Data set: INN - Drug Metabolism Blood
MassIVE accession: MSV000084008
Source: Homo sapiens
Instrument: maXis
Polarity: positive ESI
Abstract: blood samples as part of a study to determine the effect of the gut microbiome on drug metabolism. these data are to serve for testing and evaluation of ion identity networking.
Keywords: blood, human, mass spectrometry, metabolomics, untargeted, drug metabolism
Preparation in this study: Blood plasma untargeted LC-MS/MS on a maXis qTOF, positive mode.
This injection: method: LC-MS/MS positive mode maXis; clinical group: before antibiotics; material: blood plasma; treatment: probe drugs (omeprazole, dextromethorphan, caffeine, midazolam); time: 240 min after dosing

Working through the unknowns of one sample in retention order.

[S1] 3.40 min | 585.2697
* 585.270; 100.00 "C33H37N4O6+ precursor"
* 570.249; 3.19
* 569.253; 6.84
* 568.244; 22.03 "C33H34N3O6+ loss of NH3"
* 540.250; 4.10 "C32H34N3O5+ loss of CH3NO"
* 484.931; 3.27
* 373.275; 5.09
* 300.140; 7.98
* 299.139; 28.12 "C17H19N2O3+"
* 287.138; 3.19
* 286.128; 9.27 "C13H20NO6+"
* 285.121; 21.04
* 282.111; 12.77
* 267.116; 3.34
* 237.117; 3.65 "C7H17N4O5+"
* 226.120; 3.12 "C10H16N3O3+"
* 225.100; 4.03
* 165.061; 3.04
Call: Tentative composition C33H37N4O6+. Likely class: Tetrapyrroles and derivatives. Estimated probability 0.53.
Ranked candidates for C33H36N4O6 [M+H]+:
C=CC1=C(C)C(=O)NC1=Cc1[nH]c(Cc2[nH]c(C=C3NC(=O)C(C)=C3C=C)c(C)c2CCC(=O)O)c(CCC(=O)O)c1C 8%
C=Cc1c(Cc2[nH]c(C=C3NC(=O)C(C)=C3CCC(=O)O)c(C)c2C=C)[nH]c(C=C2NC(=O)C(C)=C2CCC(=O)O)c1C 4%
C=Cc1c(O)[nH]c(=Cc2[nH]c(Cc3[nH]c(C=c4[nH]c(O)c(C=C)c4=C)c(C)c3CCC(=O)O)c(CCC(=O)O)c2C)c1=C 4%
none of these 84%

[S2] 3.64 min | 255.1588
* 255.156; 26.64 "C12H24NaO4+ precursor"
* 240.270; 6.23
* 230.879; 6.92
* 212.978; 3.81
* 212.930; 6.57
* 209.159; 4.67
* 196.142; 19.20
* 195.139; 100.00 "C12H19O2+ loss of H5NaO2"
* 194.999; 8.31
* 193.993; 6.74
* 193.157; 10.21 "C11H22NaO+ loss of CH2O3"
* 155.004; 4.84
* 151.144; 6.23
* 151.129; 4.15
* 135.079; 5.54
* 111.081; 3.98
Call: Tentative composition C12H24NaO4+. A better scan would help confirm this. Estimated probability 0.80.

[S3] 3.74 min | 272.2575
* 272.258; 64.94 "C16H34NO2+ precursor"
* 255.252; 19.80
* 255.195; 5.77
* 254.248; 100.00 "C16H32NO+ loss of H2O"
* 215.096; 4.74
* 212.236; 12.57 "C14H30N+ loss of C2H4O2"
* 193.047; 7.21
* 167.023; 7.01
* 164.176; 5.15
Call: The ion is C16H34NO2+. A better scan would help confirm this. Estimated probability 0.95.
Ranked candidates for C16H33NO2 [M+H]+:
3-dehydrohexadecasphinganine, CCCCCCCCCCCCCC(=O)C(N)CO 14%
none of these 86%

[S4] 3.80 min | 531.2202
* 531.224; 100.00 "C26H36NaO10+ precursor"
* 528.217; 2.82
* 500.123; 1.65
* 493.124; 1.92
* 485.215; 11.74 "C25H34NaO8+ loss of CH2O2"
* 473.876; 2.20
* 462.840; 1.72
* 425.132; 1.65
* 409.168; 1.99 "C24H25O6+"
* 387.999; 1.85
* 356.191; 5.77
* 355.186; 34.01 "C20H28NaO4+"
* 310.183; 1.58
* 309.172; 6.59 "C17H25O5+"
* 303.103; 2.40 "C11H20NaO8+"
* 205.129; 1.99
* 199.020; 2.68
* 194.198; 2.47
Call: Tentative composition C26H36NaO10+. Estimated probability 0.57.

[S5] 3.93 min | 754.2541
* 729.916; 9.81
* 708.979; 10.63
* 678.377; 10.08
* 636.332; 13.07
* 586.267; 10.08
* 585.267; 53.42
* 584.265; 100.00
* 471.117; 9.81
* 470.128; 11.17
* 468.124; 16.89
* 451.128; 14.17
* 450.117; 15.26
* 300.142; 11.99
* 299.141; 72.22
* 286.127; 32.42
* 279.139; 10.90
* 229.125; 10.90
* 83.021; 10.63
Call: Formula candidates: C34H44NO18+ (73% of fragment height).

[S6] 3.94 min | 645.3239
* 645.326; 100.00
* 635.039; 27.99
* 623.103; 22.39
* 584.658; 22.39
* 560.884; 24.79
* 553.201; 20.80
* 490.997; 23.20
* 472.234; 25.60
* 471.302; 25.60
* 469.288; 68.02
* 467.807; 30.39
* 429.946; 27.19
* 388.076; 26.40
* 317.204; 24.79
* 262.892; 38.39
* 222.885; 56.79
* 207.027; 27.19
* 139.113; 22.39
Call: Tentative composition C33H50NaO11+. A better scan would help confirm this.

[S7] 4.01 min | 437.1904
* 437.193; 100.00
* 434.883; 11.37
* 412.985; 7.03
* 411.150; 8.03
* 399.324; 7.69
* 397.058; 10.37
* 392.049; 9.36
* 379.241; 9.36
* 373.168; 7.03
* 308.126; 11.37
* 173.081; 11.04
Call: Tentative composition C24H30NaO6+. This ion alone may not settle the call.

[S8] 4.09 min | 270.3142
* 270.312; 100.00 "C18H40N+ precursor"
* 186.222; 10.57 "C12H28N+ loss of C6H12"
* 173.996; 7.86
Call: The ion is C18H40N+. A better scan would help confirm this. Estimated probability 0.95.

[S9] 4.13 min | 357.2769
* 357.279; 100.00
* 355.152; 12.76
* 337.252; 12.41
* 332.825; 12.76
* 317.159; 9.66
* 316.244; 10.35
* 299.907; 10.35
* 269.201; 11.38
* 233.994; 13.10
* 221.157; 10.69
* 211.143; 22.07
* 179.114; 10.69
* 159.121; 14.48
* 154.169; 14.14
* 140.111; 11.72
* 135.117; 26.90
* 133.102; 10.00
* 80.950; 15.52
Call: Tentative composition C24H37O2+. A better scan would help confirm this. Much of the strong signal is not assigned to this ion.

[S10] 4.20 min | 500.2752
* 500.272; 97.66 "C23H44NNaO7P+ precursor"
* 485.282; 11.77
* 484.286; 27.34
* 459.229; 10.00
* 458.231; 24.41 "C20H38NNaO7P+ loss of C3H6"
* 457.234; 100.00 "C21H39NaO7P+ loss of C2H5N"
* 439.221; 11.77 "C21H37NaO6P+ loss of C2H7NO"
* 362.274; 35.60
* 361.272; 83.84 "C21H38NaO3+"
* 361.223; 11.47
* 359.854; 11.47
* 357.788; 15.30
* 337.279; 15.59
* 195.011; 14.71
* 187.151; 11.18
* 175.110; 18.53
* 124.084; 10.88
* 91.052; 10.59
Call: Tentatively the lipid LPE 18:2 (C23H44NO7P, [M+Na]+). A better scan would help confirm this. Estimated probability 0.61.

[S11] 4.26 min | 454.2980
* 427.225; 6.79
* 410.896; 5.98
* 383.063; 7.07
* 378.898; 11.96
* 334.940; 9.24
* 330.941; 5.44
* 329.706; 19.30
* 314.276; 19.57
* 313.277; 100.00 "C19H37O3+"
* 278.951; 14.14
* 240.238; 9.51
* 227.232; 7.07
* 123.116; 9.51 "C9H15+"
Call: The ion is C21H45NO7P+. A better scan would help confirm this. Estimated probability 0.97.

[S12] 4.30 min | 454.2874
* 454.283; 13.94
* 438.283; 7.57
* 437.285; 15.76
* 436.268; 7.28
* 414.927; 10.00
* 414.756; 9.09
* 393.243; 7.28 "C19H38O6P+ loss of C2H7NO"
* 334.968; 7.88
* 318.922; 6.37
* 314.270; 12.43 "C18H36NO3+"
* 313.272; 100.00 "C19H37O3+"
* 295.226; 10.00 "C18H31O3+"
* 290.796; 6.97
* 282.284; 17.58
* 281.130; 7.88
* 260.131; 12.12
* 216.058; 16.97
* 155.010; 7.28 "C3H8O5P+"
Call: Tentatively the lipid LPE 16:0 (C21H44NO7P, [M+H]+). A better scan would help confirm this. Estimated probability 0.69.

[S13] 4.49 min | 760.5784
* 758.908; 5.47
* 758.578; 23.63
* 757.452; 5.69
* 757.053; 5.25
* 643.255; 5.69
* 635.001; 5.03
* 608.725; 5.03
* 590.767; 5.47
* 547.034; 6.35
* 431.148; 5.25
* 428.196; 10.72
* 405.081; 5.69
* 401.268; 10.72
* 388.766; 6.13
* 288.925; 7.44
* 207.092; 6.35
* 185.074; 8.53
* 184.073; 100.00 "C5H15NO4P+"
Call: Tentatively the lipid PC 34:1 (C42H82NO8P, [M+H]+). A better scan would help confirm this. Estimated probability 0.65.

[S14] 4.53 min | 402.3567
* 402.355; 91.89 "C23H48NO4+ precursor"
* 363.110; 6.29
* 358.007; 8.54
* 352.957; 10.11
* 350.993; 8.76
* 345.125; 7.42
* 341.788; 8.54
* 326.223; 7.42
* 322.107; 6.07
* 284.799; 7.42
* 284.264; 11.91
* 283.262; 100.00 "C18H35O2+"
* 280.917; 5.39
* 268.254; 7.19
* 229.981; 5.17
* 226.991; 5.84
* 206.938; 7.87
* 113.965; 6.96
Call: [M]+ of C23H48NO4; a weak lead is 2-hexadecanoyloxyethyl-bis(2-hydroxyethyl)-methylazanium, CCCCCCCCCCCCCCCC(=O)OCC[N+](C)(CCO)CCO or something close to it. A better scan would help confirm this. Estimated probability 0.64.
Ranked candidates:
2-hexadecanoyloxyethyl-bis(2-hydroxyethyl)-methylazanium, CCCCCCCCCCCCCCCC(=O)OCC[N+](C)(CCO)CCO as [M]+ 64%
2-[2-[2-(methylamino)ethoxy]ethoxy]ethyl hexadecanoate, CCCCCCCCCCCCCCCC(=O)OCCOCCOCCNC as [M+H]+ 3%
none of these 33%

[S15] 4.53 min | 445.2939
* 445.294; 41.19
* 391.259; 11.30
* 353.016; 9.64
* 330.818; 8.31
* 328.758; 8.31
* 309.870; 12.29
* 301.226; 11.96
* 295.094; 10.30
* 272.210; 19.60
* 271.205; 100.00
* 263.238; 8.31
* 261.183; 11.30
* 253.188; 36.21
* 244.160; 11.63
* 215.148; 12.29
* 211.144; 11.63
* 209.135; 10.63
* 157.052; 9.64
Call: Tentative composition C27H41O5+. A better scan would help confirm this.

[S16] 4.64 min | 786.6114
* 784.569; 6.99
* 784.061; 6.29
* 744.995; 7.92
* 703.103; 8.39
* 651.033; 8.62
* 602.535; 5.83
* 545.746; 9.09
* 526.596; 5.59
* 521.078; 7.23
* 470.750; 7.46
* 431.142; 8.62
* 301.204; 6.76
* 236.832; 7.92
* 223.887; 7.23
* 185.067; 8.16
* 184.072; 100.00 "C5H15NO4P+"
* 173.943; 7.23
* 170.056; 10.72 "C4H13NO4P+"
Call: Tentative composition C44H85NO8P+. A better scan would help confirm this. Estimated probability 0.88.

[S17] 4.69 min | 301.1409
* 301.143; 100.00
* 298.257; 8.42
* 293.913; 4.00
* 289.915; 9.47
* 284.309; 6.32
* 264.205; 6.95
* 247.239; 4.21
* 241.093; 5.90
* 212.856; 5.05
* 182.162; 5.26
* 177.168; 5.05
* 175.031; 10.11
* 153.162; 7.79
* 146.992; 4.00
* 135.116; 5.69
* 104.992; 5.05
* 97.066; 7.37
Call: Tentative composition C16H22NaO4+. A better scan would help confirm this.

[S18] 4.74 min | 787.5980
* 785.584; 7.70
* 716.995; 3.91
* 693.460; 2.76
* 674.599; 4.14
* 671.161; 3.91
* 670.101; 2.87
* 657.339; 3.68
* 626.101; 7.01
* 574.385; 3.33
* 533.372; 3.56
* 527.059; 3.68
* 509.796; 2.99
* 498.147; 3.33
* 350.862; 3.10
* 255.218; 3.68
* 185.077; 13.68
* 184.072; 100.00 "C5H15NO4P+"
* 93.001; 3.68
Call: Tentative composition C43H84N2O8P+.

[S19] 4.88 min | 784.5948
* 784.589; 5.94 "C44H83NO8P+ precursor"
* 782.627; 3.15
* 782.578; 5.01
* 781.556; 5.47
* 780.559; 12.61
* 721.479; 3.90
* 597.478; 2.88
* 461.956; 2.97
* 420.891; 3.52
* 371.155; 4.17
* 328.878; 3.71
* 244.838; 4.17
* 185.074; 6.40
* 184.158; 5.75
* 184.105; 3.80
* 184.072; 100.00 "C5H15NO4P+"
* 166.062; 3.06
* 124.998; 3.62
Call: Tentatively the lipid PC 36:3 (C44H82NO8P, [M+H]+). A better scan would help confirm this. Estimated probability 0.61.

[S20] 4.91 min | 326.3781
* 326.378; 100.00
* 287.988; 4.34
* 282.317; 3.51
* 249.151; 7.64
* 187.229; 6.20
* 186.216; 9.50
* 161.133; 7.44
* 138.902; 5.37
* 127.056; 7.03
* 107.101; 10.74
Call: Tentative composition C22H48N+. A better scan would help confirm this.

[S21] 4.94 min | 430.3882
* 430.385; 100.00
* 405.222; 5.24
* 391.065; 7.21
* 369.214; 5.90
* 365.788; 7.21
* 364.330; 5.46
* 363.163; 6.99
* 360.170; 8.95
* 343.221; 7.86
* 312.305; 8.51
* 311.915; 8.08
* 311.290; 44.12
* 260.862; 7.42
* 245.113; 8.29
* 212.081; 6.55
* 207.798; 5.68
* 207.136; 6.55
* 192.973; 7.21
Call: The ion is C25H52NO4+. A better scan would help confirm this.

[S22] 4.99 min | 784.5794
* 784.587; 13.51 "C44H83NO8P+ precursor"
* 781.582; 5.16
* 780.545; 7.91
* 776.580; 4.17
* 765.277; 3.41
* 722.452; 3.19
* 689.809; 3.85
* 669.727; 3.85
* 643.804; 3.74
* 641.084; 3.74
* 594.015; 4.06
* 560.574; 4.06 "C38H74NO+"
* 558.080; 3.30
* 437.254; 3.19
* 382.939; 3.96
* 302.083; 3.74
* 185.073; 17.14
* 184.072; 100.00 "C5H15NO4P+"
Call: C44H83NO8P+; most likely C44H82NO8P as [M+H]+. No structure assigned. Estimated probability 0.74.

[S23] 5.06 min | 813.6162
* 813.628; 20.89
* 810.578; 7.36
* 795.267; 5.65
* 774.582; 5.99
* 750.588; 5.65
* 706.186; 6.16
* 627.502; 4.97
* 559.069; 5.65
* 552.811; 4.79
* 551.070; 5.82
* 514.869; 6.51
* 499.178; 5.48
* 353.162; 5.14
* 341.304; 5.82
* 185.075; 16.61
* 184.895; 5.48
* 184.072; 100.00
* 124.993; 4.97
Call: Tentatively the lipid PC 38:3 (C46H86NO8P, [M+H]+). The selected precursor is its M+1 isotope peak. Estimated probability 0.67.

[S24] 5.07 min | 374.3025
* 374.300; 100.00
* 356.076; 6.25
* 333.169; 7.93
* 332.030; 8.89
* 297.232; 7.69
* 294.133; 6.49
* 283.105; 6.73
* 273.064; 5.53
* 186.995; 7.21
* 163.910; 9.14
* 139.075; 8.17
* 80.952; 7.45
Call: Tentative composition C22H41NNaO2+. This ion alone may not settle the call.

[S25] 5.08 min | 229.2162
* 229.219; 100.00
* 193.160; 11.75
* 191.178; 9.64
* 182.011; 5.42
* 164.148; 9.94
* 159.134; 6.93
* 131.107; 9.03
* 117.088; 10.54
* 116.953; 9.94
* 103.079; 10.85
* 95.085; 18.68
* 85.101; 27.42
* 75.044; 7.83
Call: Small ions: 85.101 C6H13+, 75.044 C3H7O2+.
